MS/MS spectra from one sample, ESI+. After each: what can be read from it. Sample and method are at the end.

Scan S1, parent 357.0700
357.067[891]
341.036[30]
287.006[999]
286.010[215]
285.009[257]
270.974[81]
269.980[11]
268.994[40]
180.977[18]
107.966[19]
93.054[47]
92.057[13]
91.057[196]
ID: Ranked ion formulas (unconfirmed): C18H14FN2O3S+ (score 0.40, explains 76%). It comes off at 5 s.

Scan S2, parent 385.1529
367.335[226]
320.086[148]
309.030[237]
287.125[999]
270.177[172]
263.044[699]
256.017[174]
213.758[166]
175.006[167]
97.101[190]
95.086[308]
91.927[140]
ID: Ranked ion formulas (unconfirmed): C15H31O7P2+ (score 0.20, explains 52%). Small ions: 97.101 C7H13+, 95.086 C7H11+. It comes off at 20 s.

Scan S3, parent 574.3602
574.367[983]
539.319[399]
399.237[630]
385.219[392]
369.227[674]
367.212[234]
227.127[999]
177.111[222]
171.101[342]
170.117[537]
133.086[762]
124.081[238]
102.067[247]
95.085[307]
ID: Small ions: 171.101 C9H15O3+, 133.086 C6H13O3+, 95.085 C7H11+. It comes off at 28 s.

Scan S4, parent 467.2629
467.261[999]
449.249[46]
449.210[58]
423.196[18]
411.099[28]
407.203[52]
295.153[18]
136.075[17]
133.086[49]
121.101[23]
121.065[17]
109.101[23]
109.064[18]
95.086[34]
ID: Small ions: 136.075 C8H10NO+, 133.086 C6H13O3+, 121.101 C9H13+, 121.065 C8H9O+, 109.101 C8H13+, 95.086 C7H11+. It comes off at 33 s.

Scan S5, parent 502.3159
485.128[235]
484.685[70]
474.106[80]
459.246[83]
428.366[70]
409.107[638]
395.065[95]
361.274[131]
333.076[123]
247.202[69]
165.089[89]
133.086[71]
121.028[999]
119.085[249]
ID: Small ions: 133.086 C6H13O3+, 119.085 C9H11+. It comes off at 38 s.

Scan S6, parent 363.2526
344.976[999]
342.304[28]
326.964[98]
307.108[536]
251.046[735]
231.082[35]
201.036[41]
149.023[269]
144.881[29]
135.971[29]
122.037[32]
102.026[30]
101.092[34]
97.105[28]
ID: Best ion formula, uncertain: C22H35O4+. Some main peaks are unassigned, so the spectrum may be mixed. It comes off at 54 s.

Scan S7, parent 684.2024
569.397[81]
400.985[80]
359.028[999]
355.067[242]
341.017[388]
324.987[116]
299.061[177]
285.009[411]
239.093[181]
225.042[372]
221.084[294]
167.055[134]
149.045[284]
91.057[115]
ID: Likely siloxane background ion. It comes off at 63 s.

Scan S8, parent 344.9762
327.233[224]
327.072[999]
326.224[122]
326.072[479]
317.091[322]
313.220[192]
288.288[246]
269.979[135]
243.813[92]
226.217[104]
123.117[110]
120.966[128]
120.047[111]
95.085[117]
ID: Small ions: 123.117 C9H15+, 95.085 C7H11+. It comes off at 86 s.

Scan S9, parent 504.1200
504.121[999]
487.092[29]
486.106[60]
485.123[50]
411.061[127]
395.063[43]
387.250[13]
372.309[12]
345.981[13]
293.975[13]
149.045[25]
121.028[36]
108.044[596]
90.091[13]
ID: Small ions: 108.044 C6H6NO+. It comes off at 99 s.

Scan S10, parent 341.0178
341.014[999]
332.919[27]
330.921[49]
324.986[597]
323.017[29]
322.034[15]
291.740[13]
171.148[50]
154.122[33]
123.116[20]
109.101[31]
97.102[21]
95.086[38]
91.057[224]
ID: Small ions: 109.101 C8H13+, 95.086 C7H11+. It comes off at 103 s.

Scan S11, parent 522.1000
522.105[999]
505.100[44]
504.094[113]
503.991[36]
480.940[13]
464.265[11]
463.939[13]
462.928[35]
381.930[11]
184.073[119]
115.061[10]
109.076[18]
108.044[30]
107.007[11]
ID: Small ions: 109.076 C6H9N2+, 108.044 C6H6NO+. It comes off at 105 s.

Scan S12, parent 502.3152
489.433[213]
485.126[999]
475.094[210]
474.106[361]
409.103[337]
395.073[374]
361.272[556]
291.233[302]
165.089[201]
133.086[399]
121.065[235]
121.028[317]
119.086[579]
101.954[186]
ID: Best ion formula, uncertain: C29H44NO6+. It comes off at 107 s.

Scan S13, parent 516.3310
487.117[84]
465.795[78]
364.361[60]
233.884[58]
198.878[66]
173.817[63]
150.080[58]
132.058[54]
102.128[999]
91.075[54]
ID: Small ions: 102.128 C6H16N+, 91.075 C4H11O2+. It comes off at 112 s.

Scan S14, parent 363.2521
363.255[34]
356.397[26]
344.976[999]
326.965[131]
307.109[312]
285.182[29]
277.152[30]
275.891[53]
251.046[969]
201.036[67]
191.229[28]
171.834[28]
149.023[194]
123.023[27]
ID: Best ion formula, uncertain: C22H35O4+. Some main peaks are unassigned, so the spectrum may be mixed. It comes off at 121 s.

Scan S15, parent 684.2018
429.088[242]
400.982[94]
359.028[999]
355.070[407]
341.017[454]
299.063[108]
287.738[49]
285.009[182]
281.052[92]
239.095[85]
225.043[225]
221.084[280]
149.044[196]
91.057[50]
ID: Likely siloxane background ion. It comes off at 130 s.

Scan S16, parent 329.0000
311.041[38]
310.039[95]
269.978[29]
268.977[102]
241.812[63]
176.989[36]
174.992[95]
163.077[30]
149.063[52] C6H13O2S+
147.047[30]
106.904[54]
98.984[999] C2H4KO2+
97.101[32]
96.995[100] CH5O3S+
ID: [M+K]+ of C10H14N2O4S2; a weak lead is sultiame, NS(=O)(=O)c1ccc(N2CCCCS2(=O)=O)cc1 or something close to it. It comes off at 136 s.
Chance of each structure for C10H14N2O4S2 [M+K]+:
sultiame, NS(=O)(=O)c1ccc(N2CCCCS2(=O)=O)cc1 43%
none of these 57%

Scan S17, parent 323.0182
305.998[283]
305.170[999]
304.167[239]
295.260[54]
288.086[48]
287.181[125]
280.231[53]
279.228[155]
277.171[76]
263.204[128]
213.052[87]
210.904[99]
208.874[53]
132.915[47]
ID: Best ion formula, uncertain: C9H13N2O7P2+. A better scan would help confirm this. Some main peaks are unassigned, so the spectrum may be mixed. It comes off at 162 s.

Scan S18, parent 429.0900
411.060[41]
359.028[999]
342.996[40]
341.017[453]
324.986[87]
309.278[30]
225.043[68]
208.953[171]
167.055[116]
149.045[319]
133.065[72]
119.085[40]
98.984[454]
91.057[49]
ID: Likely siloxane background ion. It comes off at 164 s.

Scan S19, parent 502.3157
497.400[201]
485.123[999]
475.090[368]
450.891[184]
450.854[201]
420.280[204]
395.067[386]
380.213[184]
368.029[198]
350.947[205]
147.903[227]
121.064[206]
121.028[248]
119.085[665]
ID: Best ion formula, uncertain: C29H44NO6+. A better scan would help confirm this. It comes off at 169 s.

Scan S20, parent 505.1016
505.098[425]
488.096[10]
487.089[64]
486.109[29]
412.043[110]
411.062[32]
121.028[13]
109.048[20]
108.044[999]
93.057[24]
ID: Small ions: 108.044 C6H6NO+. It comes off at 172 s.

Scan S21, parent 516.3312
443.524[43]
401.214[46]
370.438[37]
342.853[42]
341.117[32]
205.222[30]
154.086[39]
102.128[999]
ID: Ranked ion formulas (unconfirmed): C30H46NO6+ (score 0.44, explains 51%). Small ions: 102.128 C6H16N+. It comes off at 183 s.

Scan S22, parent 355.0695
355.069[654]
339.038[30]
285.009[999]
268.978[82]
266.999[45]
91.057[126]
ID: Likely siloxane background ion. It comes off at 200 s.

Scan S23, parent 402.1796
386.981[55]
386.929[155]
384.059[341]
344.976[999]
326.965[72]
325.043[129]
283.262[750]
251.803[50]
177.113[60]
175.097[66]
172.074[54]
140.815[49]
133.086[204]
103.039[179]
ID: Small ions: 133.086 C6H13O3+, 103.039 C4H7O3+. It comes off at 215 s.

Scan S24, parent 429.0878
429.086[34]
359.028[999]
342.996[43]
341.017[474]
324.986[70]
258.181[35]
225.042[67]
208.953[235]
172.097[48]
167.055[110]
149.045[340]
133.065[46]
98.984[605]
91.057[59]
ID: Likely siloxane background ion. It comes off at 219 s.

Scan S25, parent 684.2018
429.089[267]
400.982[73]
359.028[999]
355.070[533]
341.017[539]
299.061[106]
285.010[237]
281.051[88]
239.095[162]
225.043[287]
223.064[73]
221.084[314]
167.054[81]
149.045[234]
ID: Likely siloxane background ion. It comes off at 224 s.

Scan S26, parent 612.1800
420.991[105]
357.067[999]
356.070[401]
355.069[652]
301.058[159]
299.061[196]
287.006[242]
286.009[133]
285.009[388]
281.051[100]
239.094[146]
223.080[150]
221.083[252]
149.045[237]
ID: Likely siloxane background ion. A better scan would help confirm this. It comes off at 225 s.

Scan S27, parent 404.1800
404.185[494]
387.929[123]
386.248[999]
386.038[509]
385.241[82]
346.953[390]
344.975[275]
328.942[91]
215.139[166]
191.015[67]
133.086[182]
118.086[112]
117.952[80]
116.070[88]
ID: Small ions: 133.086 C6H13O3+, 118.086 C5H12NO2+, 116.070 C5H10NO2+. It comes off at 233 s.

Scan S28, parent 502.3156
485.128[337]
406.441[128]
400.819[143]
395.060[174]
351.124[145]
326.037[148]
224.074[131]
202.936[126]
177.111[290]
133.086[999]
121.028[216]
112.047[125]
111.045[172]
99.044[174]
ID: Small ions: 133.086 C6H13O3+, 99.044 C5H7O2+. It comes off at 249 s.

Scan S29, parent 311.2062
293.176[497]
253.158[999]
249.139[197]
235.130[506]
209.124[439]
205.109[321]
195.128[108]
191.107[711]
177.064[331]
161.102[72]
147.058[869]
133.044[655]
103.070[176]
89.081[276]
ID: Best ion formula, uncertain: C14H31O7+. A better scan would help confirm this. Some main peaks are unassigned, so the spectrum may be mixed. It comes off at 256 s.

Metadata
Species: Homo sapiens
MS platform: LTQ Orbitrap Velos
Preparation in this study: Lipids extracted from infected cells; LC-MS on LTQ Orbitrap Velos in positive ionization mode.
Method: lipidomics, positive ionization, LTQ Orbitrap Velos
Strain: 2B4
Dose: MOI 5
Treatment: icSARS-CoV infection
Time: 48 h post-infection
Material: cells
Data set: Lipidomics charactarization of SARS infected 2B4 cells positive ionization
Tags: proteomics
MassIVE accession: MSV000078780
